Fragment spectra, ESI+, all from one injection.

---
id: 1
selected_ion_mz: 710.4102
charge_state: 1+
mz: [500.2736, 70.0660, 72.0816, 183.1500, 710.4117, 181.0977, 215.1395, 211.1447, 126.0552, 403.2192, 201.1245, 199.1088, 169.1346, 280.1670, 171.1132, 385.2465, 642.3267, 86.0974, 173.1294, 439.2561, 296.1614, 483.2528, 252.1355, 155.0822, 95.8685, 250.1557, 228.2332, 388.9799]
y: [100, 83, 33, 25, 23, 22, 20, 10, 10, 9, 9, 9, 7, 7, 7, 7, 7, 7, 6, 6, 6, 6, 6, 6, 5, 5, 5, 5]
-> By mass alone: 173.1294 C8H17N2O2+, 171.1132 C8H15N2O2+, 169.1346 C9H17N2O+, 155.0822 C7H11N2O2+, 126.0552 C6H8NO2+. No confident formula. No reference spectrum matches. Elutes at 6.5 min.

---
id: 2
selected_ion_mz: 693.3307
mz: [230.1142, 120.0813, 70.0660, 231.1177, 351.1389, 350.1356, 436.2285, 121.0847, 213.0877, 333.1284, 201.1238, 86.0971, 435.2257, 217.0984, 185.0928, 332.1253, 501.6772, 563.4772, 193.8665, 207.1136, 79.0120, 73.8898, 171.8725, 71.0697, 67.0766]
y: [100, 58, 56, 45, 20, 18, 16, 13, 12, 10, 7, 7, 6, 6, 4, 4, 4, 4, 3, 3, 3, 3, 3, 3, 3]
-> C31H46N7O11+; most likely C31H45N7O11 as [M+H]+. No structure assigned. What was isolated is the M+1 isotope of that ion. Elutes at 6.8 min.

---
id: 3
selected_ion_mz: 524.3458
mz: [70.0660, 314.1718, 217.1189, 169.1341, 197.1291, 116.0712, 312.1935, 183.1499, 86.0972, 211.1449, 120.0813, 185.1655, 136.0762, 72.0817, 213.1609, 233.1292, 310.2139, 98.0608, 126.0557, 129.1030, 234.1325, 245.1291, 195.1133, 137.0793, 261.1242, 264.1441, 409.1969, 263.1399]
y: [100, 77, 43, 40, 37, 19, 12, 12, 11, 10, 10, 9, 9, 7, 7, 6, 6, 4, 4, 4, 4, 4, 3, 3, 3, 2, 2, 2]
ann: ["C4H8N+", "C14H24N3O5+", "C9H17N2O4+", "C9H17N2O+", "C10H17N2O2+", "C5H10NO2+", "C15H26N3O4+", "C10H19N2O+", "C5H12N+", "C11H19N2O2+", "C8H10N+", "C10H21N2O+", "C8H10NO+", "C4H10N+", "C11H21N2O2+", "C13H17N2O2+", "C16H28N3O3+", "C5H8NO+", null, null, null, null, null, null, null, null, null, null]
-> Tentatively CC(C)CC(NC(=O)C(N)C(C)C)C(=O)N1CCCC1C(=O)NC(C(=O)N1CCCC1C(=O)O)C(C)C or a related isomer (C26H45N5O6, [M+H]+). Likely class: Polypeptides. Elutes at 6.7 min.
Structure candidates for C26H45N5O6 [M+H]+, most likely first: CC(C)CC(NC(=O)C(N)C(C)C)C(=O)N1CCCC1C(=O)NC(C(=O)N1CCCC1C(=O)O)C(C)C 0.54 | CCC(C)C(NC(=O)C(N)C(C)C)C(=O)N1CCCC1C(=O)NC(C(=O)N1CCCC1C(=O)O)C(C)C (in silico) 0.03 | not listed 0.43

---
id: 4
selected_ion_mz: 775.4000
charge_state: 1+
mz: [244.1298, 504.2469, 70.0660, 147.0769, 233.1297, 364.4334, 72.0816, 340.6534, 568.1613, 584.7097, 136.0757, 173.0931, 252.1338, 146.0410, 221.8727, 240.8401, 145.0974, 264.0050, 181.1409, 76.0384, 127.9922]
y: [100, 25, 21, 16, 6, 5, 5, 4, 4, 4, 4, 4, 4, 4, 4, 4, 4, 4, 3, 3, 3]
ann: ["C10H18N3O4+", null, "C4H8N+", "C5H11N2O3+", "C13H17N2O2+", null, "C4H10N+", null, null, null, null, null, null, null, null, null, null, null, null, null, null]
-> C36H55N8O11+; most likely C36H54N8O11 as [M+H]+. No structure assigned. Likely class: Carboxylic acids and derivatives. Elutes at 6.5 min.

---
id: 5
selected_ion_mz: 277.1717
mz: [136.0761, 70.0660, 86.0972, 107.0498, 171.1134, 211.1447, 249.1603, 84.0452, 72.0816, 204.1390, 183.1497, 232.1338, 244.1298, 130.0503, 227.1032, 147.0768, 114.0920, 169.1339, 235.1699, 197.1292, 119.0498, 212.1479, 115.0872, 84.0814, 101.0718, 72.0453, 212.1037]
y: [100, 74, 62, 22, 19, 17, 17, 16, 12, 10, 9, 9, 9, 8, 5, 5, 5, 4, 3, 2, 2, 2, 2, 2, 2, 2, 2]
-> By mass alone: 171.1134 C8H15N2O2+, 86.0972 C5H12N+, 84.0452 C4H6NO+. Commonly read as 86.0972 (leucine or isoleucine immonium), 84.0452 (glutamate or glutamine fragment), though other structures fit. No confident formula. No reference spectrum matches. Elutes at 6.4 min.

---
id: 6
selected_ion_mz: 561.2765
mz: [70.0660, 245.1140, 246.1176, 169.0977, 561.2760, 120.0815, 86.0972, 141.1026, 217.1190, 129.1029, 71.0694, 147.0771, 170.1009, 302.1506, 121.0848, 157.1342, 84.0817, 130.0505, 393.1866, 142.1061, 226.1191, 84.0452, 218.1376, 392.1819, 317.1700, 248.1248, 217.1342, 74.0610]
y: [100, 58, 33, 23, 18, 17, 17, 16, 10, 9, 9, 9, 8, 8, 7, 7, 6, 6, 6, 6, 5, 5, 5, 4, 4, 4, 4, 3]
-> By mass alone: 169.0977 C8H13N2O2+, 157.1342 C8H17N2O+, 147.0771 C5H11N2O3+, 141.1026 C7H13N2O+, 130.0505 C5H8NO3+, 129.1029 C6H13N2O+, 120.0815 C8H10N+, 86.0972 C5H12N+. Commonly read as 120.0815 (phenylalanine immonium), 86.0972 (leucine or isoleucine immonium), though other structures fit. No confident formula. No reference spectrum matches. Elutes at 6.7 min.

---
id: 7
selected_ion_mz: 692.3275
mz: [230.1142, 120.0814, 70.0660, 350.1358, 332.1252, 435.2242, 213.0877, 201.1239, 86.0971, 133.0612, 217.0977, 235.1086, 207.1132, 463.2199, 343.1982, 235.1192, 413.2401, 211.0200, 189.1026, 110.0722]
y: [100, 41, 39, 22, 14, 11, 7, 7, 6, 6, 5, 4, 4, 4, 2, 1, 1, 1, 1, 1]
ann: ["C9H16N3O4+", "C8H10N+", "C4H8N+", "C16H20N3O6+", "C16H18N3O5+", null, "C9H13N2O4+", "C9H17N2O3+", "C5H12N+", "C4H9N2O3+", "C12H13N2O2+", null, null, null, null, null, null, null, null, null]
-> C31H46N7O11+; most likely C31H45N7O11 as [M+H]+. No structure assigned. Elutes at 6.7 min.
Structure candidates for C31H45N7O11 [M+H]+, most likely first: CCC(C)C(NC(=O)C(CC(=O)O)NC(=O)C(CO)NC(=O)C(N)Cc1ccccc1)C(=O)N1CCCC1C(=O)NC(CC(N)=O)C(=O)O (in silico) 0.16 | not listed 0.84

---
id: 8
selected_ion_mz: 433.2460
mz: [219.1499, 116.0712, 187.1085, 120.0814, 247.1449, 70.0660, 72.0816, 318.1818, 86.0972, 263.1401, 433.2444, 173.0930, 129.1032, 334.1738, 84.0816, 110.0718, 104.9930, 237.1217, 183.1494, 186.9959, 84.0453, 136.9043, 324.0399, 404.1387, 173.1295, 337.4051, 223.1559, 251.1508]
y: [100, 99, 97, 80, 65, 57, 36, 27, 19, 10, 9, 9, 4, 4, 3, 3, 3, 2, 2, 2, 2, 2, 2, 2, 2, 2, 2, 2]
ann: ["C13H19N2O+", "C5H10NO2+", "C8H15N2O3+", "C8H10N+", "C14H19N2O2+", "C4H8N+", "C4H10N+", "C17H24N3O3+", "C5H12N+", "C14H19N2O3+", "C22H33N4O5+ (precursor)", "C7H13N2O3+", null, null, null, null, null, null, null, null, null, null, null, null, null, null, null, null]
-> Tentatively CC(NC(=O)C(NC(=O)C(N)Cc1ccccc1)C(C)C)C(=O)N1CCCC1C(=O)O or a related isomer (C22H32N4O5, [M+H]+). Likely class: Polypeptides. Elutes at 6.5 min.
Structure candidates for C22H32N4O5 [M+H]+, most likely first: CC(NC(=O)C(NC(=O)C(N)Cc1ccccc1)C(C)C)C(=O)N1CCCC1C(=O)O 0.31 | CC(NC(=O)C(Cc1ccccc1)NC(=O)C(N)C(C)C)C(=O)N1CCCC1C(=O)O (in silico) 0.03 | not listed 0.66

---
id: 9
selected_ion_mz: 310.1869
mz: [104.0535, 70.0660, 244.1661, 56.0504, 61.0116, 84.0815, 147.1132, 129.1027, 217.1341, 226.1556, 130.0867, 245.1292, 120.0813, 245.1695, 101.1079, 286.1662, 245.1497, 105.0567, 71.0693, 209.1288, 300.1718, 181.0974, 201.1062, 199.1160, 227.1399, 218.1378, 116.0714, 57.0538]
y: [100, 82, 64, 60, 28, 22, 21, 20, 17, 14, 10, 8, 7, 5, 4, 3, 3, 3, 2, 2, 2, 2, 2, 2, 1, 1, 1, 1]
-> By mass alone: 147.1132 C6H15N2O2+, 130.0867 C6H12NO2+, 129.1027 C6H13N2O+, 84.0815 C5H10N+. Commonly read as 84.0815 (lysine or pipecolate immonium), though other structures fit. No confident formula. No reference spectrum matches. Elutes at 6.4 min.

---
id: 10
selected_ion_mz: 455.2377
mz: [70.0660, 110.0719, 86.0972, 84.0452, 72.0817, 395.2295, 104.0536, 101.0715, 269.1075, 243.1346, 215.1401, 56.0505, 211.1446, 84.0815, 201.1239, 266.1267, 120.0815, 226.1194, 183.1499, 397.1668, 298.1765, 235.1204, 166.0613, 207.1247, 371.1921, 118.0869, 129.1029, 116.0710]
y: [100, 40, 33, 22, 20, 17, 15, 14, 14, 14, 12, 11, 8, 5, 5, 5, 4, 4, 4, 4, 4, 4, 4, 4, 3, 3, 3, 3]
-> By mass alone: 110.0719 C5H8N3+, 101.0715 C4H9N2O+, 86.0972 C5H12N+, 84.0815 C5H10N+. Commonly read as 110.0719 (histidine immonium), 86.0972 (leucine or isoleucine immonium), though other structures fit. No confident formula. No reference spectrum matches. Elutes at 6.7 min.

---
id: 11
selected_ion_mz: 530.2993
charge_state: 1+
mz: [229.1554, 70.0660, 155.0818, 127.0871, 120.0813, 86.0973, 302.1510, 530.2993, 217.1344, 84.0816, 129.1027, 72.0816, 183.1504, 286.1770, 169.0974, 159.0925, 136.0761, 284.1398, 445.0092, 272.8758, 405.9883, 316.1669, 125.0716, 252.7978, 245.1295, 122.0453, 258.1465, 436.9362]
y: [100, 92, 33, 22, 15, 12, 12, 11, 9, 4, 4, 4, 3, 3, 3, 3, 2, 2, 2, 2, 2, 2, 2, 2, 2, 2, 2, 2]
ann: ["C11H21N2O3+", "C4H8N+", "C7H11N2O2+", "C6H11N2O+", "C8H10N+", "C5H12N+", "C16H20N3O3+", "C27H40N5O6+ (precursor)", "C13H17N2O+", null, null, null, null, null, null, null, null, null, null, null, null, null, null, null, null, null, null, null]
-> Tentatively CCC(C)C(NC(=O)C1CCCN1C(=O)CNC(=O)C1CCCN1C(=O)C(N)Cc1ccccc1)C(=O)O or a related isomer (C27H39N5O6, [M+H]+). Likely class: Polypeptides. Elutes at 6.5 min.
Structure candidates for C27H39N5O6 [M+H]+, most likely first: CCC(C)C(NC(=O)C1CCCN1C(=O)CNC(=O)C1CCCN1C(=O)C(N)Cc1ccccc1)C(=O)O 0.26 | CC(C)CC(NC(=O)C1CCCN1C(=O)CNC(=O)C1CCCN1C(=O)C(N)Cc1ccccc1)C(=O)O (in silico) 0.04 | not listed 0.70

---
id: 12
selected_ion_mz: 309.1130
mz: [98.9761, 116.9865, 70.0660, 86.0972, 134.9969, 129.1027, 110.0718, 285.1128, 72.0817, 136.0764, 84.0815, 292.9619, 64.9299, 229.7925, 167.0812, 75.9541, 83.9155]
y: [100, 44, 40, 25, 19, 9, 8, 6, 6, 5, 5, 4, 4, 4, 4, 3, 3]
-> By mass alone: 136.0764 C8H10NO+, 129.1027 C6H13N2O+, 110.0718 C5H8N3+, 86.0972 C5H12N+. Commonly read as 86.0972 (leucine or isoleucine immonium), though other structures fit. No confident formula. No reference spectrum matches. Elutes at 6.6 min.

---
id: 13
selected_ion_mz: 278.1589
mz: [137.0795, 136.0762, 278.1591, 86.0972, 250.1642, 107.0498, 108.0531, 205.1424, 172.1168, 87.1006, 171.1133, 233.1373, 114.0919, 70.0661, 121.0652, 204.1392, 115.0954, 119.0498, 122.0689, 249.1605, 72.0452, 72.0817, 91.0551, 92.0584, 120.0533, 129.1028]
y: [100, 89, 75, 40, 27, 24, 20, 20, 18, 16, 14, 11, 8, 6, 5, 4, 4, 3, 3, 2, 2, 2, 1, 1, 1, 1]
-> The ion is C15H21N2O3+. What was isolated is the M+1 isotope of that ion. Elutes at 6.5 min.

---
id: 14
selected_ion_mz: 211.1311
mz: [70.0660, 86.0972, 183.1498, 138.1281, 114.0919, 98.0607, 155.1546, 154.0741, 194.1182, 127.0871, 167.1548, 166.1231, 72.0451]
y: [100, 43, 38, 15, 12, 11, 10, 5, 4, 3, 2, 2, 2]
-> By mass alone: 138.1281 C9H16N+, 86.0972 C5H12N+. Commonly read as 86.0972 (leucine or isoleucine immonium), though other structures fit. No confident formula. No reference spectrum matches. Elutes at 6.4 min.

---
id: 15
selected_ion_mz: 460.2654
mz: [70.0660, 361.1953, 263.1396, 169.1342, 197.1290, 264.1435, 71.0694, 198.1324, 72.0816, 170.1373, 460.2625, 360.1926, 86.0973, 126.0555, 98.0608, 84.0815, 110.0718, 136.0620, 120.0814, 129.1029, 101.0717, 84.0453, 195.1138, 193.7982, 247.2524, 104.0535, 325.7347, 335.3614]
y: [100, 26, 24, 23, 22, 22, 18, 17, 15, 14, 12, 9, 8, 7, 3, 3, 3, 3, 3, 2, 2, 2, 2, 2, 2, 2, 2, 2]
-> Tentative composition C24H35N4O5+. What was isolated is the M+1 isotope of that ion. Elutes at 6.4 min.

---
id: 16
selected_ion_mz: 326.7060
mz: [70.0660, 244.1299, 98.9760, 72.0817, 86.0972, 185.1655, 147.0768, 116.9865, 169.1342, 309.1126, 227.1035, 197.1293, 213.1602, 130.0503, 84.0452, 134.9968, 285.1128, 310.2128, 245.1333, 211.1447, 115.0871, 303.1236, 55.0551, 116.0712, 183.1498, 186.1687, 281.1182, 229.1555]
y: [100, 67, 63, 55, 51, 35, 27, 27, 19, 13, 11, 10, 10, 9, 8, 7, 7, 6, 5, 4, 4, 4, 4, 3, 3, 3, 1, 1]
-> By mass alone: 86.0972 C5H12N+, 84.0452 C4H6NO+. Commonly read as 86.0972 (leucine or isoleucine immonium), though other structures fit. No confident formula. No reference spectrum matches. Elutes at 6.8 min.

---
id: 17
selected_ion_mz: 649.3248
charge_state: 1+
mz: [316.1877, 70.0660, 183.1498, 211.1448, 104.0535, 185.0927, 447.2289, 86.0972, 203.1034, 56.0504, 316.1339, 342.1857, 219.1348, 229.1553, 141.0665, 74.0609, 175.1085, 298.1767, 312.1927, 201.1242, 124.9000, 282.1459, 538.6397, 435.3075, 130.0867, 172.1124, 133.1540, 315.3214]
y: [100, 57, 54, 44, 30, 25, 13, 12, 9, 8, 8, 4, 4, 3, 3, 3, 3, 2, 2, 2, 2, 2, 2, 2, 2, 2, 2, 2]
ann: ["C14H26N3O5+", "C4H8N+", "C10H19N2O+", "C11H19N2O2+", "C4H10NS+", "C8H13N2O3+", null, "C5H12N+", "C8H15N2O4+", "C3H6N+", null, null, null, null, null, null, null, null, null, null, null, null, null, null, null, null, null, null]
-> C27H49N6O10S+; most likely C27H48N6O10S as [M+H]+. No structure assigned. Likely class: Carboxylic acids and derivatives. Elutes at 6.7 min.

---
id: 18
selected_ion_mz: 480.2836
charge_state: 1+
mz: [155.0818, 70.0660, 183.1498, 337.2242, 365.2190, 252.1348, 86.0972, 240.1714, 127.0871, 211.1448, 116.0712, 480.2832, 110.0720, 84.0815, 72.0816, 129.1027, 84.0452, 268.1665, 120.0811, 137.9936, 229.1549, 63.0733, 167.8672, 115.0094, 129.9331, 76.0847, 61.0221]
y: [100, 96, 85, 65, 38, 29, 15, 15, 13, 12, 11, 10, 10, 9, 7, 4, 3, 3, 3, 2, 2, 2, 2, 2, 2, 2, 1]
ann: ["C7H11N2O2+", "C4H8N+", "C10H19N2O+", "C17H29N4O3+", "C18H29N4O4+", "C12H18N3O3+", "C5H12N+", "C12H22N3O2+", "C6H11N2O+", "C11H19N2O2+", "C5H10NO2+", "C23H38N5O6+ (precursor)", "C5H8N3+", "C5H10N+", "C4H10N+", null, null, null, null, null, null, null, null, null, null, null, null]
-> Tentatively CCC(C)C(NC(=O)C1CCCN1C(=O)CNC(=O)C1CCCN1)C(=O)N1CCCC1C(=O)O or a related isomer (C23H37N5O6, [M+H]+). Likely class: Polypeptides. Elutes at 6.6 min.
Structure candidates for C23H37N5O6 [M+H]+, most likely first: CCC(C)C(NC(=O)C1CCCN1C(=O)CNC(=O)C1CCCN1)C(=O)N1CCCC1C(=O)O 0.56 | CC(C)CC(NC(=O)C1CCCN1C(=O)CNC(=O)C1CCCN1)C(=O)N1CCCC1C(=O)O (in silico) 0.03 | not listed 0.41

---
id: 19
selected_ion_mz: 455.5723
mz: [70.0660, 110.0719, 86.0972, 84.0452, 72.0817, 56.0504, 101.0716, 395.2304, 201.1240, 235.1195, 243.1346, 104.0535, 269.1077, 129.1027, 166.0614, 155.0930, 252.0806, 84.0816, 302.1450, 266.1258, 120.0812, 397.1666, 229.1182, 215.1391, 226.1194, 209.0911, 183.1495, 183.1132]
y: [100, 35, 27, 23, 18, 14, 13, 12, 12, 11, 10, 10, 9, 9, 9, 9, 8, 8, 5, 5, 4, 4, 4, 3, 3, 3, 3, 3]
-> By mass alone: 166.0614 C7H8N3O2+, 155.0930 C6H11N4O+, 129.1027 C6H13N2O+, 110.0719 C5H8N3+, 101.0716 C4H9N2O+, 86.0972 C5H12N+, 84.0816 C5H10N+, 84.0452 C4H6NO+. Commonly read as 110.0719 (histidine immonium), 86.0972 (leucine or isoleucine immonium), 84.0452 (glutamate or glutamine fragment), though other structures fit. No confident formula. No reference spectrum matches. Elutes at 6.7 min.

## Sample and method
Sample origin: Yokenella regensburgei
Mass spectrometer: Q Exactive
Preparation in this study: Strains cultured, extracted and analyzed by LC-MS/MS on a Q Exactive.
Strain: BAC068
Study: Tiny Earth JGI strains Batch 1
